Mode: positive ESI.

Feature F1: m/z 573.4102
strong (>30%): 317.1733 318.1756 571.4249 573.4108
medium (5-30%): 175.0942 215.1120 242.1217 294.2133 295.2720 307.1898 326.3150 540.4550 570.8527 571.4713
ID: Tentative composition C33H58NaO6+. This scan alone may not settle the call. RT = 8.5 min

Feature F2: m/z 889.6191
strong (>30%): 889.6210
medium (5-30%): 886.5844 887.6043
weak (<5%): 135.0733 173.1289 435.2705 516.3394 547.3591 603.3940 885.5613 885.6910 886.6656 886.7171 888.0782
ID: Tentative composition C46H90NaO14+. This scan alone may not settle the call. RT = 8.6 min

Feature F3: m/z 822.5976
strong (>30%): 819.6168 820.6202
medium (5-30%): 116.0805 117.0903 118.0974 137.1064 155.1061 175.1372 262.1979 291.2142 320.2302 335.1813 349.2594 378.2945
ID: Tentative composition C47H85NO8P+. This scan alone may not settle the call. Some main peaks are unassigned, so the spectrum may be mixed. RT = 8.6 min

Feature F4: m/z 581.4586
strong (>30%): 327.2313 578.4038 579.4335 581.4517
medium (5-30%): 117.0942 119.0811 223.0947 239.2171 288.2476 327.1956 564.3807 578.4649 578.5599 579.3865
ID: Small ions: 119.0811 C4H11N2O2+. RT = 8.6 min

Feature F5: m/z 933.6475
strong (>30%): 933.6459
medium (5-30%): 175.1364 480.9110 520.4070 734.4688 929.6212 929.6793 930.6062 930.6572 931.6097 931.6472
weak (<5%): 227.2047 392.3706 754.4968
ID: Tentative composition C48H94NaO15+. This ion alone may not settle the call. RT = 8.6 min

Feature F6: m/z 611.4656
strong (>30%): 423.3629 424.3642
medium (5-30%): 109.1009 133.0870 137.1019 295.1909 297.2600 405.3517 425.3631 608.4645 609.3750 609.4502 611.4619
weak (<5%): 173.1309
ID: Assigned ions: 425.3631 C26H49O4+, 423.3629 C30H47O+, 405.3517 C30H45+, 295.1909 C17H27O4+, 109.1009 C8H13+. Tentative composition C39H63O5+. Estimated probability 0.57. RT = 8.6 min

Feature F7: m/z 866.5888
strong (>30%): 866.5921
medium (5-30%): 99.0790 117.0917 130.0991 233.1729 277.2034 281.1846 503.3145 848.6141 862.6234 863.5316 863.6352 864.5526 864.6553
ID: Tentative composition C48H85NO10P+. This scan alone may not settle the call. RT = 8.6 min

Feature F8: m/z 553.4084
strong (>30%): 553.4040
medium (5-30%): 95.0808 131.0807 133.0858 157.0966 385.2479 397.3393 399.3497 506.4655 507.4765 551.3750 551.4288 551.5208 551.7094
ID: Small ions: 133.0858 C6H13O3+, 131.0807 C5H11N2O2+. Often a marker: 133.0858 (polyethylene glycol unit); isomers are possible. RT = 8.6 min
